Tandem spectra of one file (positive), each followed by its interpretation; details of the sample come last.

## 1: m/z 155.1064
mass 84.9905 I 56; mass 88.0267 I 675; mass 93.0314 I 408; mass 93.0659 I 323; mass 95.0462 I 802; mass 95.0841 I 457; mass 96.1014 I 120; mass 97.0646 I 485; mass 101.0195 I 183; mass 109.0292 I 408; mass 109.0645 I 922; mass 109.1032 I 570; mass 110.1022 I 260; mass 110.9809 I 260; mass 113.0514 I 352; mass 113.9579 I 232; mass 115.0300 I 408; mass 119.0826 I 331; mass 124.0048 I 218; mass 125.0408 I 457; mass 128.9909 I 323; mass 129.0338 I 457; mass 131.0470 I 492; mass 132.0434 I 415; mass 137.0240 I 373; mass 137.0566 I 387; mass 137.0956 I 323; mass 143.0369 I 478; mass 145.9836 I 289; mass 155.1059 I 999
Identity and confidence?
The ion is C9H15O2+. Some main peaks are unassigned, so the spectrum may be mixed. It comes off at 1.3 min.

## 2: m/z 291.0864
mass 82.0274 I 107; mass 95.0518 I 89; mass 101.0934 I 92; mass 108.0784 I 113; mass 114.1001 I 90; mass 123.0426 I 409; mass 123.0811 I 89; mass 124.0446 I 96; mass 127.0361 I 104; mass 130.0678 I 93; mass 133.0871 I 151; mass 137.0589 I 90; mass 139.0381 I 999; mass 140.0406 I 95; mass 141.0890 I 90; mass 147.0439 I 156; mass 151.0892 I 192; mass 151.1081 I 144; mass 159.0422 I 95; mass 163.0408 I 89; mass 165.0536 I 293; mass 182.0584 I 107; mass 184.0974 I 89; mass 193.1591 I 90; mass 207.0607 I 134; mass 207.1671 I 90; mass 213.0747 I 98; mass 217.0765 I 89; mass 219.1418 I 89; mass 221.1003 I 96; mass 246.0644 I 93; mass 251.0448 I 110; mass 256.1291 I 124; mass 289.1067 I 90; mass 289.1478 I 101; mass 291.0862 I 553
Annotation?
[M+H]+ of C15H14O6; a weak lead is epicatechin, Oc1cc(O)c2c(c1)OC(c1ccc(O)c(O)c1)C(O)C2 or something close to it. It comes off at 1.3 min.

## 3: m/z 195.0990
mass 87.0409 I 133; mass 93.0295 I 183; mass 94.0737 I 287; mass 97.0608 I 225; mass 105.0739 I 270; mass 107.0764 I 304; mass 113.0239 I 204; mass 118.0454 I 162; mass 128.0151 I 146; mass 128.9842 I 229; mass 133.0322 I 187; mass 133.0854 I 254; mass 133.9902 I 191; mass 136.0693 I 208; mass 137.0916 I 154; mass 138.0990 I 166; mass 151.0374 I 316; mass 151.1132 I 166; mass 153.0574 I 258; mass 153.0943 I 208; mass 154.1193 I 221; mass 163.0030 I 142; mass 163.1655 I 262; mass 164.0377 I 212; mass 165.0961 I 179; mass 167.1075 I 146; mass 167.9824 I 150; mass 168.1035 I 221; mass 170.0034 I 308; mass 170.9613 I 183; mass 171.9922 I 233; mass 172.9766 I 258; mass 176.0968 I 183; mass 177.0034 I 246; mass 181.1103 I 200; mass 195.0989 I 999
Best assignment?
Ion formula probably C9H16NaO3+. Another ion of the same compound would help confirm this. Some main peaks are unassigned, so the spectrum may be mixed. It comes off at 1.2 min.

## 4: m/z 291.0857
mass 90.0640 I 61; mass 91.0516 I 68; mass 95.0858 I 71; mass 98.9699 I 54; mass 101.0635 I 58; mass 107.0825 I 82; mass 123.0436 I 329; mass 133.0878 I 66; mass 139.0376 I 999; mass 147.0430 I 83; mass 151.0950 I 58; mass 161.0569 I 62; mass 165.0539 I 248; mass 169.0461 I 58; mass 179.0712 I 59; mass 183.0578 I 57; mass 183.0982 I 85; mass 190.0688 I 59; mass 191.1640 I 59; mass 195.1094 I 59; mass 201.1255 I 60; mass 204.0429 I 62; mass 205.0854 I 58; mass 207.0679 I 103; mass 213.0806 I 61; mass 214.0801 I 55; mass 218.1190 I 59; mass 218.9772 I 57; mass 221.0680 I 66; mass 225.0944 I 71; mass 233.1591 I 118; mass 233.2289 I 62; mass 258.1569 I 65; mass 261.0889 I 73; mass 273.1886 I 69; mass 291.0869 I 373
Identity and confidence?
The ion is C15H15O6+. It comes off at 1.4 min.

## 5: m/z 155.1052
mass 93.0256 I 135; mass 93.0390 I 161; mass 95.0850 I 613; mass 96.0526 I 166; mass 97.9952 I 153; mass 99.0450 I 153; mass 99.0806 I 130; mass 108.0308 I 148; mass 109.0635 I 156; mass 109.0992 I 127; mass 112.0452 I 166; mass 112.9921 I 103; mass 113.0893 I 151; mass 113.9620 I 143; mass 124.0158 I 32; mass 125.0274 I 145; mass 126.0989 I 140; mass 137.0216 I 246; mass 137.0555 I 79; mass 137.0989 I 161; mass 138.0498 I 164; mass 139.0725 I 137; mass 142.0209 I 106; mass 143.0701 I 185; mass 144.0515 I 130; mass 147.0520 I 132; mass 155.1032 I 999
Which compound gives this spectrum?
Precursor loses CH2O2 to 109.0992, C2H6O to 109.0635, C2H4O2 to 95.0850. Small ions: 95.0850 C7H11+. Formula: undetermined. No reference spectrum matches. It comes off at 1.2 min.

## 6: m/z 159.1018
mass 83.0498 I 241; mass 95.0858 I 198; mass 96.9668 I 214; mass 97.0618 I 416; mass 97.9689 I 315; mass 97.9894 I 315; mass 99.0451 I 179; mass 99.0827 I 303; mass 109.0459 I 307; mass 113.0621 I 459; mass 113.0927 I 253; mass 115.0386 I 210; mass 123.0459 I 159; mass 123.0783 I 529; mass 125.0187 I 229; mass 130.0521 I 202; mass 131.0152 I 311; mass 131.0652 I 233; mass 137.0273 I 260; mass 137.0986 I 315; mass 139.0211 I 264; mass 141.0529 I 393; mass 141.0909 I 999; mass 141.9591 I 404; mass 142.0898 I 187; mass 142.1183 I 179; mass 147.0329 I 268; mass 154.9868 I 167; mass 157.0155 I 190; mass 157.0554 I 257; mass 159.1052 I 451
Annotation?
The ion is C8H15O3+. Some main peaks are unassigned, so the spectrum may be mixed. It comes off at 1.2 min.

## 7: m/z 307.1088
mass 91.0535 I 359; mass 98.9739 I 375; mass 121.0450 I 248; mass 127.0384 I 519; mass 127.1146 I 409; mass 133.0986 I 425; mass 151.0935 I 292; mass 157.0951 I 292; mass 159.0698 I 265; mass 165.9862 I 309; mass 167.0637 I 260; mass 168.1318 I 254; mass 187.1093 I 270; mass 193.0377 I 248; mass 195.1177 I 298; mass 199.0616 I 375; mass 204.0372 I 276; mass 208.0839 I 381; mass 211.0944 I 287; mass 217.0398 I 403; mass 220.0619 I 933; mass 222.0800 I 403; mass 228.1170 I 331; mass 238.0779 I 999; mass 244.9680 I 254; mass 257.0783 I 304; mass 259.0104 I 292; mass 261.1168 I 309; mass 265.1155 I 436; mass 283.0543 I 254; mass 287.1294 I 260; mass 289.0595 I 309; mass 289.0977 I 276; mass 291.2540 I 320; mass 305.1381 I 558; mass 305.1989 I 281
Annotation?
Precursor loses H2O to 289.0977. Small ions: 91.0535 C7H7+. Commonly read as 91.0535 (benzyl or tropylium), though other structures fit. Formula: undetermined. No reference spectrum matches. It comes off at 1.3 min.

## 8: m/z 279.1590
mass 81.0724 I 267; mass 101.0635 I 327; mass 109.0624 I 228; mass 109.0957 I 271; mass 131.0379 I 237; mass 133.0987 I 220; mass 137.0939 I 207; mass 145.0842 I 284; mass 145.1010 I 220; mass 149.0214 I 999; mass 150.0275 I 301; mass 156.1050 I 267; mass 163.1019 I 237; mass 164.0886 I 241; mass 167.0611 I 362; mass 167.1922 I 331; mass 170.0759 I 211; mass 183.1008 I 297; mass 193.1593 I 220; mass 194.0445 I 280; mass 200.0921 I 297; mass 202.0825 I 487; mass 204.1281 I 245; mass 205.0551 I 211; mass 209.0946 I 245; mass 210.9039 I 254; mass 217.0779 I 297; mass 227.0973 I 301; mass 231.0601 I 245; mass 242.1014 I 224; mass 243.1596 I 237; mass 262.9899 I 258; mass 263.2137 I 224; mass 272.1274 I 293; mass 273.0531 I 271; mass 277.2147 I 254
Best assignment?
Ion formula probably C16H23O4+. Some main peaks are unassigned, so the spectrum may be mixed. It comes off at 1.4 min.

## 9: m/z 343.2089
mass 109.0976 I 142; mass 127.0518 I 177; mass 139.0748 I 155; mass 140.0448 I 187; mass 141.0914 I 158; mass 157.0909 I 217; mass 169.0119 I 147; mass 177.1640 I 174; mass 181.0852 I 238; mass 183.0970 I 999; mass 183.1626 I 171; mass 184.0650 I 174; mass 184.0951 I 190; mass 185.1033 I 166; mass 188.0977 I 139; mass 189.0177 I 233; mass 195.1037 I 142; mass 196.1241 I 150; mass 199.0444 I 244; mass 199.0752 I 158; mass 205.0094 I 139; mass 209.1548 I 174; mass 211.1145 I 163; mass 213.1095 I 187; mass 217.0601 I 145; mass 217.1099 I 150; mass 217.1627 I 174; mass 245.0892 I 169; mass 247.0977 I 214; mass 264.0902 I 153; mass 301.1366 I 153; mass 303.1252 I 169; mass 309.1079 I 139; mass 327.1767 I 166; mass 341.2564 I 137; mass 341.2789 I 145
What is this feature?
Ion formula probably C16H32NaO6+. This scan alone may not settle the call. Some main peaks are unassigned, so the spectrum may be mixed. It comes off at 1.2 min.

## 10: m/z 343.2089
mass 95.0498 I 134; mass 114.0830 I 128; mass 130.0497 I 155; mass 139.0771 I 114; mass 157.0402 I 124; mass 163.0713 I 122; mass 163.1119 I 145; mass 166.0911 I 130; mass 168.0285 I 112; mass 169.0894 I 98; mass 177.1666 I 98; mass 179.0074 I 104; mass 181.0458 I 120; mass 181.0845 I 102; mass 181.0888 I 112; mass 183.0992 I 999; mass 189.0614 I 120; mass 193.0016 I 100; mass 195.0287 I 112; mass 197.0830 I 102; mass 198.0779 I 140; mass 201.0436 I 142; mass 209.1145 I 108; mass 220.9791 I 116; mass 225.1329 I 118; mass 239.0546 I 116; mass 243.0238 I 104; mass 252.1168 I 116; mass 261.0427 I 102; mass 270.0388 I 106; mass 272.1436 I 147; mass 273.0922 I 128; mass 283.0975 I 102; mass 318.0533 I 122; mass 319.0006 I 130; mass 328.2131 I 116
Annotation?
Ion formula probably C16H32NaO6+. This scan alone may not settle the call. Some main peaks are unassigned, so the spectrum may be mixed. It comes off at 1.3 min.

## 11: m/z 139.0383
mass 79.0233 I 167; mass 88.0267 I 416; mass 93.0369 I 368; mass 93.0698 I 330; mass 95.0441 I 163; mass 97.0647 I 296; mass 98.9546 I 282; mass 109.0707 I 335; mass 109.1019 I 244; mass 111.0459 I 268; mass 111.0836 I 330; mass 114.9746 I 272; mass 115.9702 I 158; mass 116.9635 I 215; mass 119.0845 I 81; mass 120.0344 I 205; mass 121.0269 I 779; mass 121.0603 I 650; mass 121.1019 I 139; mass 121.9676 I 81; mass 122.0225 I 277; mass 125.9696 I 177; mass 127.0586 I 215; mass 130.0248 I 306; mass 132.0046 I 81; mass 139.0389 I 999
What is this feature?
Ion formula probably C7H7O3+. This scan alone may not settle the call. Some main peaks are unassigned, so the spectrum may be mixed. It comes off at 1.4 min.

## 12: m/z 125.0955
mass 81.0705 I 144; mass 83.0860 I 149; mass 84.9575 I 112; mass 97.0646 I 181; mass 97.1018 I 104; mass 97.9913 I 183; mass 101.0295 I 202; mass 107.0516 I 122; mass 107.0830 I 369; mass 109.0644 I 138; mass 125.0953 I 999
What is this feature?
Likely formula C8H12O ([M+H]+, ion C8H13O+). It comes off at 1.3 min.

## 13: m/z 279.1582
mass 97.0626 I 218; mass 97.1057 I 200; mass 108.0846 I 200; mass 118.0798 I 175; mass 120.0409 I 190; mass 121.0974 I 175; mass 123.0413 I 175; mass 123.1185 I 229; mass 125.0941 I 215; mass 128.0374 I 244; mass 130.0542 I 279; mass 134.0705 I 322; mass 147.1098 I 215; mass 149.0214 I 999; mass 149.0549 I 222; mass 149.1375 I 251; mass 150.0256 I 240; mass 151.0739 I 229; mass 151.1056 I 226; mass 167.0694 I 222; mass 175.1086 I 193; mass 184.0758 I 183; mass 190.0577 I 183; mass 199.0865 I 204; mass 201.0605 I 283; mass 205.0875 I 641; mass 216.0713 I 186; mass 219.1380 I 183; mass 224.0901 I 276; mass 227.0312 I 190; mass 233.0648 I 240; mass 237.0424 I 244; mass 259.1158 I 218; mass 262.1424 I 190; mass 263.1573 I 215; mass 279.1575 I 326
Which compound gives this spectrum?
The ion is C16H23O4+. This scan alone may not settle the call. Some main peaks are unassigned, so the spectrum may be mixed. It comes off at 1.2 min.

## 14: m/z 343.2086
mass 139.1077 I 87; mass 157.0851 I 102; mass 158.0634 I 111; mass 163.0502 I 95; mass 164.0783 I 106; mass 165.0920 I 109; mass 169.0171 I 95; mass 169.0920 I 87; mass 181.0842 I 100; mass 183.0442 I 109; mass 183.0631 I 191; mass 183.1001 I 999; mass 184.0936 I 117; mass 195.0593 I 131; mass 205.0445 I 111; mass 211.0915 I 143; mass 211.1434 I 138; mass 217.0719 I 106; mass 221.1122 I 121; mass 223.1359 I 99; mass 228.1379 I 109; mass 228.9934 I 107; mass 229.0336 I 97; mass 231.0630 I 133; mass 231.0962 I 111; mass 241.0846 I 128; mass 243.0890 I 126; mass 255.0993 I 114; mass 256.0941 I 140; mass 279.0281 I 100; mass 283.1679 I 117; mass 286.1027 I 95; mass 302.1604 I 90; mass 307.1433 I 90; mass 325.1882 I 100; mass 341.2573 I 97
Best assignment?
Ion formula probably C16H32NaO6+. This scan alone may not settle the call. Some main peaks are unassigned, so the spectrum may be mixed. It comes off at 1.3 min.

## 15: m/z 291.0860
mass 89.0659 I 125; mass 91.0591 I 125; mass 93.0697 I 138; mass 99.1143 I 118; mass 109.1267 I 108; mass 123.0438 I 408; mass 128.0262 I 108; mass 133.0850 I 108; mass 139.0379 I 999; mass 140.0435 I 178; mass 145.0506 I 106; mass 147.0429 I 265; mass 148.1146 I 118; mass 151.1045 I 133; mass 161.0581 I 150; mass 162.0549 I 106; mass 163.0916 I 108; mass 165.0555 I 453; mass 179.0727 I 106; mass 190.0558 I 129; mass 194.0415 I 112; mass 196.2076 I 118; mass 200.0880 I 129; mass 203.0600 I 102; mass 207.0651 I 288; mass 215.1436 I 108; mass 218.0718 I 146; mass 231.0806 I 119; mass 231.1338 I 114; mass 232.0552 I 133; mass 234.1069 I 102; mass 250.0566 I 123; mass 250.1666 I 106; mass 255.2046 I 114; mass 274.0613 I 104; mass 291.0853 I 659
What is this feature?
The ion is C15H15O6+. It comes off at 1.2 min.

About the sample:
Listed for the study as a whole: Homo sapiens, environmental samples
Mass spectrometer: maXis
Study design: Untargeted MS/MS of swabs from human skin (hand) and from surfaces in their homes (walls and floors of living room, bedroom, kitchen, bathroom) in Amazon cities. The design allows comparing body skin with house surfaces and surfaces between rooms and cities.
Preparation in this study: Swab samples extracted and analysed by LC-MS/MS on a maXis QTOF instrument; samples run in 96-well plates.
Material: house floor surface
Title: Amazon skin and environmental samples
Tags: Amazon, skin, environment
